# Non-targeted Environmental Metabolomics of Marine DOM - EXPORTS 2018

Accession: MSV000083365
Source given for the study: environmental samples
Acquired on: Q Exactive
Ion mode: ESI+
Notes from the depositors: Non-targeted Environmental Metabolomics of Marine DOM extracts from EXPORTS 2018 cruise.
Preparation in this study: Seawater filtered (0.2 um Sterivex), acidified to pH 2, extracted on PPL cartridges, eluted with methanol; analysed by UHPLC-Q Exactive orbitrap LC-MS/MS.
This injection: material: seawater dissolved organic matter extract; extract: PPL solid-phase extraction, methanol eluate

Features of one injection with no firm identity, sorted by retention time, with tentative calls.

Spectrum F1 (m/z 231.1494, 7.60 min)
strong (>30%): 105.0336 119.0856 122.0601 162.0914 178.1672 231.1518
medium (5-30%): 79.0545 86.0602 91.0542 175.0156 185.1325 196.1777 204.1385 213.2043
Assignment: Ion C14H19N2O+, likely [M+H]+ of C14H18N2O; structure open.
Peak assignments: 79.0545 C6H7+ | 86.0602 C4H8NO+ | 91.0542 C7H7+ | 105.0336 C7H5O+ | 119.0856 C9H11+ | 122.0601 C7H8NO+ | 162.0914 C10H12NO+ (C4H7N lost) | 204.1385 C13H18NO+ (HCN lost) | 231.1518 C14H19N2O+ (precursor)

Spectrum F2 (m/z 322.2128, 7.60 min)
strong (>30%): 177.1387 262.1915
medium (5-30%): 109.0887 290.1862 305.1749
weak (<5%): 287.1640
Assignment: Ion formula probably C17H28N3O3+.
Peak assignments: 177.1387 C11H17N2+ | 262.1915 C15H24N3O+ (C2H4O2 lost) | 290.1862 C16H24N3O2+ (CH4O lost)

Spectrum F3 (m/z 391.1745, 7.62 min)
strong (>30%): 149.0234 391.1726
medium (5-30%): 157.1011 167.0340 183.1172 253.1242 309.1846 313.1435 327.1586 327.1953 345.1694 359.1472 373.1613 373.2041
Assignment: Neutral losses: CH4O to 359.1472, CH2O2 to 345.1694. Candidate ion formulas, none certain: C21H27O7+ (score 0.67, explains 75%). Top candidate: [M+H]+ of C21H26O7. Assuming C21H27O7+: fragment formulas: 345.1694 C20H25O5+, 327.1586 C20H23O4+, 313.1435 C19H21O4+, 183.1172 C14H15+, 167.0340 C8H7O4+, 157.1011 C12H13+, 149.0234 C8H5O3+. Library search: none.

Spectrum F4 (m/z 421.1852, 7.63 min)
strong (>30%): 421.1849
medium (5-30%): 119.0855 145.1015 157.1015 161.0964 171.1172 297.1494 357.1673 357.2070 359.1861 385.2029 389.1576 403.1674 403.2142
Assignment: Ion formula probably C22H29O8+. This scan alone may not settle the call.
Peak assignments: 119.0855 C9H11+ | 145.1015 C11H13+ | 157.1015 C12H13+ | 161.0964 C11H13O+ | 171.1172 C13H15+ | 297.1494 C19H21O3+ | 359.1861 C21H27O5+ (CH2O3 lost) | 421.1849 C22H29O8+ (precursor)

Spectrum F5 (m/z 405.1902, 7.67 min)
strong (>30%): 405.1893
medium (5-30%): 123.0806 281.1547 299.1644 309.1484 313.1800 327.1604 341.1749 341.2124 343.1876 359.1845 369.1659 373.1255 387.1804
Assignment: Ion C22H29O7+, likely [M+H]+ of C22H28O7; structure open.
Peak assignments: 123.0806 C8H11O+ | 281.1547 C19H21O2+ | 299.1644 C19H23O3+ | 309.1484 C20H21O3+ (C2H8O4 lost) | 313.1800 C20H25O3+ (C2H4O4 lost) | 341.1749 C21H25O4+ (CH2O2 + H2O lost) | 359.1845 C21H27O5+ (CH2O2 lost) | 387.1804 C22H27O6+ (H2O lost) | 405.1893 C22H29O7+ (precursor)

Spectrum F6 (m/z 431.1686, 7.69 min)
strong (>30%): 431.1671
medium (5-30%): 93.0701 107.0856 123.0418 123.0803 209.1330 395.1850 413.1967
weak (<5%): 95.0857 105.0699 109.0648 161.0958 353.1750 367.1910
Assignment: Ion formula probably C21H28NaO8+. Another ion of the same compound would help confirm this.
Peak assignments: 93.0701 C7H9+ | 95.0857 C7H11+ | 105.0699 C8H9+ | 107.0856 C8H11+ | 109.0648 C7H9O+ | 123.0418 C5H8NaO2+ | 123.0803 C8H11O+ | 161.0958 C11H13O+ | 209.1330 C16H17+ | 431.1671 C21H28NaO8+ (precursor)

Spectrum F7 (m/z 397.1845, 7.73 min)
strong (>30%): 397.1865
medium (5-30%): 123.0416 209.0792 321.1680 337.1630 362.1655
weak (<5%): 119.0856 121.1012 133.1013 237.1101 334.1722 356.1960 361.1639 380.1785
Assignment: Neutral losses: 2 H2O to 361.1639, C2H4O2 to 337.1630. Low-mass fragments fit 133.1013 C10H13+, 121.1012 C9H13+, 119.0856 C9H11+. No formula scored well. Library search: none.

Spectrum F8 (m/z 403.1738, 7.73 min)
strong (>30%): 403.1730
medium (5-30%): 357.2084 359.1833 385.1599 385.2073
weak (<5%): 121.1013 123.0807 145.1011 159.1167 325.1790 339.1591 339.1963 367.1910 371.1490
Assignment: Ion formula probably C20H28NaO7+. Another ion of the same compound would help confirm this.
Peak assignments: 121.1013 C9H13+ | 123.0807 C8H11O+ | 145.1011 C11H13+ | 159.1167 C12H15+ | 359.1833 C19H28NaO5+ (CO2 lost) | 403.1730 C20H28NaO7+ (precursor)

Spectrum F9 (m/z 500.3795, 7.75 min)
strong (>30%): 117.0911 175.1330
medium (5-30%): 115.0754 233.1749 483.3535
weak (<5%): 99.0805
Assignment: [M+NH4]+ of C24H50O9, probably PPG (8), CC(O)COC(C)COC(C)COC(C)COC(C)COC(C)COC(C)COC(C)CO. Class: Organooxygen compounds.
Structure candidates for C24H50O9 [M+NH4]+, most likely first: PPG (8), CC(O)COC(C)COC(C)COC(C)COC(C)COC(C)COC(C)COC(C)CO (0.77) | OCCCOCCCOCCCOCCCOCCCOCCCOCCCOCCCO (0.05) | CC(O)COC(C)COC(C)COC(C)COCC(C)OCC(C)OCC(C)OCC(C)O (0.04) | not listed (0.14)
Peak assignments: 99.0805 C6H11O+ | 115.0754 C6H11O2+ | 117.0911 C6H13O2+ | 175.1330 C9H19O3+ | 233.1749 C12H25O4+ | 483.3535 C24H51O9+ (NH3 lost)

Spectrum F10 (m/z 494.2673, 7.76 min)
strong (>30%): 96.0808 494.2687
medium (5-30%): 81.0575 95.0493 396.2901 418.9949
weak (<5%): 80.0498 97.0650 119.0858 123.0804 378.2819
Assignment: Neutral losses: H3PO4 to 396.2901. Candidate ion formulas, none certain: C26H41NO6P+ (score 0.81, explains 84%). Top candidate: [M+H]+ of C26H40NO6P. Assuming C26H41NO6P+: fragment formulas: 396.2901 C26H38NO2+, 123.0804 C8H11O+, 119.0858 C9H11+, 97.0650 C6H9O+, 96.0808 C6H10N+, 95.0493 C6H7O+, 80.0498 C5H6N+. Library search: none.

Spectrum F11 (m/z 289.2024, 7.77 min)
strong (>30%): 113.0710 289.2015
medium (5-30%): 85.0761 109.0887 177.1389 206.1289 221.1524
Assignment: Low-mass fragments fit 113.0710 C5H9N2O+, 85.0761 C4H9N2+. Candidate ion formulas, none certain: C16H25N4O+ (score 0.44, explains 80%). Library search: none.

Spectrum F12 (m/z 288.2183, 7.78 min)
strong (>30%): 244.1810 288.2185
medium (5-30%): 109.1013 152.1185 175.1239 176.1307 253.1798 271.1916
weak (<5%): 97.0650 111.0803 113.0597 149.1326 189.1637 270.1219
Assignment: Ion formula probably C16H26N5+. Another ion of the same compound would help confirm this.
Peak assignments: 109.1013 C8H13+ | 149.1326 C11H17+ | 152.1185 C8H14N3+ | 175.1239 C11H15N2+ | 176.1307 C11H16N2+• | 244.1810 C15H22N3+ (CH4N2 lost) | 271.1916 C16H23N4+ (NH3 lost) | 288.2185 C16H26N5+ (precursor)

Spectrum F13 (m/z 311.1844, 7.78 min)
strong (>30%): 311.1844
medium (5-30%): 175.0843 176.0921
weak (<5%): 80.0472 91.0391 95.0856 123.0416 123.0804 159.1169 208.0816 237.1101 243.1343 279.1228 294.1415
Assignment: Low-mass fragments fit 123.0804 C8H11O+, 95.0856 C7H11+, 91.0391 C3H7O3+. No formula scored well. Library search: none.

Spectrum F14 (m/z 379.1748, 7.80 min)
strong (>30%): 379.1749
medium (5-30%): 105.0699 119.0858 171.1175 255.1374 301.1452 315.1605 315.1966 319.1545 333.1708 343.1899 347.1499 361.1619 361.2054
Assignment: Ion formula probably C20H27O7+.
Peak assignments: 105.0699 C8H9+ | 119.0858 C9H11+ | 171.1175 C13H15+ | 255.1374 C17H19O2+ | 319.1545 C18H23O5+ (C2H4O2 lost) | 333.1708 C19H25O5+ (CH2O2 lost) | 347.1499 C19H23O6+ (CH4O lost) | 379.1749 C20H27O7+ (precursor)

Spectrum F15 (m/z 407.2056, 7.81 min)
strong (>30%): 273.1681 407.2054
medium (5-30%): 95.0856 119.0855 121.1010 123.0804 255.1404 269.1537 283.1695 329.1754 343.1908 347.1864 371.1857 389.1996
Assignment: Ion C22H31O7+, likely [M+H]+ of C22H30O7; structure open. This scan alone may not settle the call.
Peak assignments: 95.0856 C7H11+ | 119.0855 C9H11+ | 121.1010 C9H13+ | 123.0804 C8H11O+ | 269.1537 C18H21O2+ | 283.1695 C19H23O2+ | 329.1754 C20H25O4+ (C2H6O3 lost) | 343.1908 C21H27O4+ (CH2O2 + H2O lost) | 347.1864 C20H27O5+ (C2H4O2 lost) | 371.1857 C22H27O5+ (2 H2O lost) | 407.2054 C22H31O7+ (precursor)

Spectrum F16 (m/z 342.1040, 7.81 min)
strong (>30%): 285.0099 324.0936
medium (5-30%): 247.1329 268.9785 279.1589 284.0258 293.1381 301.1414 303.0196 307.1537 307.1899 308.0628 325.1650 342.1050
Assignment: Likely metal adduct ion.

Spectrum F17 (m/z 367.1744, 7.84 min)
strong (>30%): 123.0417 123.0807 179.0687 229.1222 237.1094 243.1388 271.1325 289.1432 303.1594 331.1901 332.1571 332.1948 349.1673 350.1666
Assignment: Ion formula probably C17H28NaO7+. This scan alone may not settle the call.
Peak assignments: 123.0417 C5H8NaO2+ | 123.0807 C8H11O+ | 179.0687 C8H12NaO3+ | 229.1222 C15H17O2+ | 237.1094 C11H18NaO4+ | 243.1388 C16H19O2+ | 271.1325 C17H19O3+ (H9NaO4 lost) | 289.1432 C17H21O4+ (H7NaO3 lost)

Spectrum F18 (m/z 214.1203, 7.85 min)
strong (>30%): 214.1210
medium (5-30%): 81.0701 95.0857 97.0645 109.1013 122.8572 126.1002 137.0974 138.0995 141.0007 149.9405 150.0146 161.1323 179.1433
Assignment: The ion is C12H17NNaO+. Another ion of the same compound would help confirm this.

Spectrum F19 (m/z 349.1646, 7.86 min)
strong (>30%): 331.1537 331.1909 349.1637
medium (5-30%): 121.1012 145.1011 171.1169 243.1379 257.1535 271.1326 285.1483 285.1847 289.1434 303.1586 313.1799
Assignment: Ion C19H25O6+, likely [M+H]+ of C19H24O6; structure open.
Peak assignments: 121.1012 C9H13+ | 145.1011 C11H13+ | 171.1169 C13H15+ | 243.1379 C16H19O2+ | 257.1535 C17H21O2+ (C2H4O4 lost) | 271.1326 C17H19O3+ (C2H6O3 lost) | 285.1483 C18H21O3+ (CH2O2 + H2O lost) | 289.1434 C17H21O4+ (C2H4O2 lost) | 303.1586 C18H23O4+ (CH2O2 lost) | 331.1537 C19H23O5+ (H2O lost) | 349.1637 C19H25O6+ (precursor)

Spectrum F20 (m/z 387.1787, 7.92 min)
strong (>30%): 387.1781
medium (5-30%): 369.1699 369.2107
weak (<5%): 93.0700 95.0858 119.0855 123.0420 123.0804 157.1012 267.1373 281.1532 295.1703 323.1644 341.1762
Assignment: Ion C20H28NaO6+, likely [M+Na]+ of C20H28O6; structure open. This scan alone may not settle the call.
Peak assignments: 93.0700 C7H9+ | 95.0858 C7H11+ | 119.0855 C9H11+ | 123.0420 C5H8NaO2+ | 123.0804 C8H11O+ | 157.1012 C12H13+ | 267.1373 C18H19O2+ | 281.1532 C19H21O2+ | 295.1703 C20H23O2+ (H5NaO4 lost) | 387.1781 C20H28NaO6+ (precursor)

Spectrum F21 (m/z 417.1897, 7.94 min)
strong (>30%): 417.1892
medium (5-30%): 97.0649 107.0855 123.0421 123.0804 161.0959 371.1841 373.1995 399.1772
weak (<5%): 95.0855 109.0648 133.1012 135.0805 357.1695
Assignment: Ion formula probably C23H29O7+. This scan alone may not settle the call.
Peak assignments: 95.0855 C7H11+ | 97.0649 C6H9O+ | 107.0855 C8H11+ | 109.0648 C7H9O+ | 123.0804 C8H11O+ | 133.1012 C10H13+ | 135.0805 C9H11O+ | 161.0959 C11H13O+ | 357.1695 C21H25O5+ (C2H4O2 lost) | 417.1892 C23H29O7+ (precursor)

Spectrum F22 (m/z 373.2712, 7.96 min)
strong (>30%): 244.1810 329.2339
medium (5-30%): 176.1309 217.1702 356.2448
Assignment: Neutral losses: NH3 to 356.2448. No formula scored well. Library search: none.

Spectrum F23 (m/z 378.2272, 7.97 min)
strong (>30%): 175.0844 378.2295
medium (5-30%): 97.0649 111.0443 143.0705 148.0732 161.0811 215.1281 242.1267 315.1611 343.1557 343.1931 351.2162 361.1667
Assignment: Neutral losses: HCN to 351.2162. Low-mass fragments fit 161.0811 C7H13O4+, 143.0705 C7H11O3+, 111.0443 C6H7O2+, 97.0649 C6H9O+. Candidate ion formulas, none certain: C21H32NO5+ (score 0.45, explains 57%). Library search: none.

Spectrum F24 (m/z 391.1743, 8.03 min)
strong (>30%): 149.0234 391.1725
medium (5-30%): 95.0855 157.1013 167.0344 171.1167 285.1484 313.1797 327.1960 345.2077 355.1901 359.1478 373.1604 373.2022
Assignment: Neutral losses: CH4O to 359.1478. Candidate ion formulas, none certain: C21H27O7+ (score 0.55, explains 63%). Top candidate: [M+H]+ of C21H26O7. Assuming C21H27O7+: fragments: 313.1797 C20H25O3+, 285.1484 C18H21O3+, 171.1167 C13H15+, 167.0344 C8H7O4+, 157.1013 C12H13+, 149.0234 C8H5O3+, 95.0855 C7H11+. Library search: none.

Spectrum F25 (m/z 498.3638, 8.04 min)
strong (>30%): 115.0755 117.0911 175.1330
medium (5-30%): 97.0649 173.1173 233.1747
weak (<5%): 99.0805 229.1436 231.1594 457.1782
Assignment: Ion C24H52NO9+, likely [M+NH4]+ of C24H48O9; structure open.
Peak assignments: 97.0649 C6H9O+ | 99.0805 C6H11O+ | 115.0755 C6H11O2+ | 117.0911 C6H13O2+ | 173.1173 C9H17O3+ | 175.1330 C9H19O3+ | 229.1436 C12H21O4+ | 231.1594 C12H23O4+ | 233.1747 C12H25O4+

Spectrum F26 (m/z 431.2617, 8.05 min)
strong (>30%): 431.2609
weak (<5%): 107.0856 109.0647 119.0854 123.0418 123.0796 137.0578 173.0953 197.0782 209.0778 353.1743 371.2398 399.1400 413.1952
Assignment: Neutral losses: C2H4O2 to 371.2398. Low-mass fragments fit 119.0854 C9H11+, 109.0647 C7H9O+, 107.0856 C8H11+. No formula scored well. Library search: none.

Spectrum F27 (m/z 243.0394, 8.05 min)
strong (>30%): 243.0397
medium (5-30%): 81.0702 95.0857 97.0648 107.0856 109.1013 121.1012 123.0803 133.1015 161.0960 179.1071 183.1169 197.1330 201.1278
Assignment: No formula scored well. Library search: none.

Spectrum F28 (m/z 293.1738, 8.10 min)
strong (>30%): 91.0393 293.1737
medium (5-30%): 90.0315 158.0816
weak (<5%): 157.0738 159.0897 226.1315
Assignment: Ion formula probably C17H25O4+. This scan alone may not settle the call.
Peak assignments: 91.0393 C3H7O3+ | 293.1737 C17H25O4+ (precursor)

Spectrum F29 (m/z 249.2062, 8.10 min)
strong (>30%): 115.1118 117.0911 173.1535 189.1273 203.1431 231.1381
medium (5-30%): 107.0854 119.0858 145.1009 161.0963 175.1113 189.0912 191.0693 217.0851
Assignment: Ion C13H29O4+, likely [M+H]+ of C13H28O4; structure open.
